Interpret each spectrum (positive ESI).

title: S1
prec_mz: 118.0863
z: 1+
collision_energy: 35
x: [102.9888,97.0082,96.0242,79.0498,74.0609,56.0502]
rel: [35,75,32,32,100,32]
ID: Tentative composition C5H12NO2+. A better scan would help confirm this. Much of the strong signal is not assigned to this ion. RT = 1314 s

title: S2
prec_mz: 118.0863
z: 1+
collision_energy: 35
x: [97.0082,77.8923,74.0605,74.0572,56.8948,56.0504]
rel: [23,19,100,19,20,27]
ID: Tentative composition C5H12NO2+. Estimated probability 0.51. RT = 1033 s.
Peak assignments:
- 74.0605: C3H8NO+ (loss of C2H4O)
- 56.0504: C3H6N+ (loss of C2H6O2)

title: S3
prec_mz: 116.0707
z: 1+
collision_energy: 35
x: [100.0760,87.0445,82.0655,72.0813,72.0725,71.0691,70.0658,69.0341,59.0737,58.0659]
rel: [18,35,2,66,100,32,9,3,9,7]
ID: Likely formula C5H9NO2 ([M+H]+, ion C5H10NO2+). Much of the strong signal is not assigned to this ion. RT = 389 s

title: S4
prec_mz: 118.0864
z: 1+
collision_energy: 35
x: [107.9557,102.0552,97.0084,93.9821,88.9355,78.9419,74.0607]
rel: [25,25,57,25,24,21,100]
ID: Ion formula C5H12NO2+; adduct and structure open. A better scan would help confirm this. Much of the strong signal is not assigned to this ion. RT = 1216 s

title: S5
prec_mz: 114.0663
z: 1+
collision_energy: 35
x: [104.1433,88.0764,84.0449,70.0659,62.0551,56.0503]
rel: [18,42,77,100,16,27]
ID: Tentative composition C4H8N3O+. A better scan would help confirm this. RT = 267 s

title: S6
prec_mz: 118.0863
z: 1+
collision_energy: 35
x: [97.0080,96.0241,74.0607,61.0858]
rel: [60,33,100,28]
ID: Ion formula C5H12NO2+; adduct and structure open. A better scan would help confirm this. Much of the strong signal is not assigned to this ion. RT = 1265 s

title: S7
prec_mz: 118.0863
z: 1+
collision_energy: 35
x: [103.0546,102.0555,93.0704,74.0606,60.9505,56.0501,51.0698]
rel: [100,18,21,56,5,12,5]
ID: Ion formula C5H12NO2+; adduct and structure open. Much of the strong signal is not assigned to this ion. RT = 220 s

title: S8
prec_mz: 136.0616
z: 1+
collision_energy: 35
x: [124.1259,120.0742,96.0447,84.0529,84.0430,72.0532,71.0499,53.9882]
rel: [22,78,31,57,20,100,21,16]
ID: Tentative composition C5H6N5+. A better scan would help confirm this. Much of the strong signal is not assigned to this ion. RT = 248 s

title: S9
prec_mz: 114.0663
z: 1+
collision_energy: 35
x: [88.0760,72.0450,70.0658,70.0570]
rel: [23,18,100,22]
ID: Likely formula C4H7N3O ([M+H]+, ion C4H8N3O+). RT = 245 s

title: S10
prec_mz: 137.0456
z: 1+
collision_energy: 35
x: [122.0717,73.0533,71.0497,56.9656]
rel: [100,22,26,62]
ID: Tentative composition C5H5N4O+. Much of the strong signal is not assigned to this ion. RT = 251 s

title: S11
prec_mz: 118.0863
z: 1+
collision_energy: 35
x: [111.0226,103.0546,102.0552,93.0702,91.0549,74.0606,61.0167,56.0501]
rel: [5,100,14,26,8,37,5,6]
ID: Ion formula C5H12NO2+; adduct and structure open. Much of the strong signal is not assigned to this ion. RT = 264 s

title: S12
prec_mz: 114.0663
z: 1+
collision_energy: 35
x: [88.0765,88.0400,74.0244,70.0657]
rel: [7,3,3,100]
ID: Likely formula C4H7N3O ([M+H]+, ion C4H8N3O+). RT = 459 s

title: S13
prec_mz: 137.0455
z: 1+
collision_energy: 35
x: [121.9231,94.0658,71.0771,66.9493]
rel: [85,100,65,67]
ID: Tentative composition C5H5N4O+. Much of the strong signal is not assigned to this ion. RT = 292 s

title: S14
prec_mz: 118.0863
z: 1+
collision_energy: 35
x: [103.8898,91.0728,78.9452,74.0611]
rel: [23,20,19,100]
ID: Tentative composition C5H12NO2+. RT = 1651 s

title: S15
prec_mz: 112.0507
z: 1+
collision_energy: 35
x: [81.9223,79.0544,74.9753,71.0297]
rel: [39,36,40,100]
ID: Ion formula C4H6N3O+; adduct and structure open. A better scan would help confirm this. Much of the strong signal is not assigned to this ion. RT = 342 s

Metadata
Species: Mus musculus
Acquired on: Thermo Q Exactive Orbitrap
Study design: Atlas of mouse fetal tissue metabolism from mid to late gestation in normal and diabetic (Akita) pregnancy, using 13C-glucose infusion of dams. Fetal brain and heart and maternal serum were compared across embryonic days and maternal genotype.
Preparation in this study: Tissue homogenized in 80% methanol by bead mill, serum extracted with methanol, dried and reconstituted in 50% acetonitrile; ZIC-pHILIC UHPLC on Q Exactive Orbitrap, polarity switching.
Genotype: wild type dam
Health: normal pregnancy (euglycemic)
Material: fetal brain
Time: embryonic day 15
Treatment: 13C-glucose infusion of dam for 3 hours
Dataset: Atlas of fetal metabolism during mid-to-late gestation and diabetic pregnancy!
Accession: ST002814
